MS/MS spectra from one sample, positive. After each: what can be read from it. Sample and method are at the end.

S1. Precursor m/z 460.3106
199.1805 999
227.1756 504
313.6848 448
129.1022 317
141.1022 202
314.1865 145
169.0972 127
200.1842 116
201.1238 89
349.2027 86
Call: Low-mass fragments fit 169.0972 C8H13N2O2+, 141.1022 C7H13N2O+. tR 97 s.

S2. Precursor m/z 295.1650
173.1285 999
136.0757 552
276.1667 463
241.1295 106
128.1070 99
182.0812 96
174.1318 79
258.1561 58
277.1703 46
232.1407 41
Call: Likely H-Tyr-Leu-OH, CC(C)CC(NC(=O)C(N)Cc1ccc(O)cc1)C(=O)O or a close isomer (C15H22N2O4, [M+H]+). (p = 0.71). tR 112 s.

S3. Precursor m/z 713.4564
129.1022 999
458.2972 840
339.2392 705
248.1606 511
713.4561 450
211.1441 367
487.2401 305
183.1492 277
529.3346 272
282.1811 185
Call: Ion formula probably C33H61N8O9+. (p = 0.81). tR 128 s.

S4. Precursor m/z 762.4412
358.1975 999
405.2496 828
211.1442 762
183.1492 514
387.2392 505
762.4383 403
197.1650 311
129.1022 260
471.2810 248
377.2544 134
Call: Tentatively CC(C)CC(N)C(=O)NC(CCCCN)C(=O)NC(Cc1ccc(O)cc1)C(=O)N1CCCC1C(=O)NC(CC(C)C)C(=O)NC(CCC(=O)O)C(=O)O or a related isomer (C37H59N7O10, [M+H]+). Class: Polypeptides. (p = 0.52). tR 147 s.

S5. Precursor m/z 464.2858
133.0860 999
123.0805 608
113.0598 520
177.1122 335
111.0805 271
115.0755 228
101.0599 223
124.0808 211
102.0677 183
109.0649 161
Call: Formula candidates: C22H42NO9+, score 0.72. The first would be C22H38O9 as [M+NH4]+. Assuming C22H42NO9+: fragment formulas: 177.1122 C8H17O4+, 133.0860 C6H13O3+, 123.0805 C8H11O+, 113.0598 C6H9O2+. tR 460 s.

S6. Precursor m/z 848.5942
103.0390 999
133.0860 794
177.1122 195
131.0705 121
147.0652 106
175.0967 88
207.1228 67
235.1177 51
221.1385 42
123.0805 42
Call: Ion formula probably C41H86NO16+. (p = 0.69). tR 476 s.
Possible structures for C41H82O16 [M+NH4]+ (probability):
CCCCCCCCCCCCCOCCOCCOCCOCCOCCOCCOCCOCCOCCOCCOCCOCCOCCOCC(=O)O (in silico), p=5%
CCCCCCCCCOCCOCCOCCOCCOCCOCCOCCOCCOCCOCCOCCOCCOCCOCC(=O)OC(C)(C)C (in silico), p=5%
CCCCCCCCCCCCCOC(=O)COCCOCCOCCOCCOCCOCCOCCOCCOCCOCCOCCOCCOCCO (in silico), p=3%
other, p=87%

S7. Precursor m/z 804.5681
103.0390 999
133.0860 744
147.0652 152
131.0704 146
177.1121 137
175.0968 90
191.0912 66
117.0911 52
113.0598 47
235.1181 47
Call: Main product ions: 147.0652 C6H11O4+, 133.0860 C6H13O3+, 131.0704 C6H11O3+, 103.0390 C4H7O3+. C39H82NO15+; most likely C39H78O15 as [M+NH4]+. No structure assigned. (p = 0.89). tR 477 s.
Possible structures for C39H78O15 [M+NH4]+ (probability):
CCCCCCCCCCCCCOCCOCCOCCOCCOCCOCCOCCOCCOCCOCCOCCOCCOCC(=O)O, p=10%
CCCCCCCCCOCCOCCOCCOCCOCCOCCOCCOCCOCCOCCOCCOCCOCC(=O)OC(C)(C)C (in silico), p=3%
other, p=87%

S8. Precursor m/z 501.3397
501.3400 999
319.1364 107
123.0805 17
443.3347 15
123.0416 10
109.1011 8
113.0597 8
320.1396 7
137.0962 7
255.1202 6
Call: Ion formula probably C25H50NaO8+. (p = 0.57). tR 482 s.
Possible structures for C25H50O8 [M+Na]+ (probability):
CCCCCCCCCCCCCOCCOCCOCCOCCOCCOCC(=O)O, p=48%
other, p=52%

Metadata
Organism or sample type: Pseudomonas sp. GV034
Mass spectrometer: Q Exactive
Strain: Pseudomonas sp. GV034
Medium: R2A
Material: culture supernatant
Extract: methanol-water (1:1)
Method: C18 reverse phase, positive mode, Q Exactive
Title: Populus trees 153 microbial isolates
Accession: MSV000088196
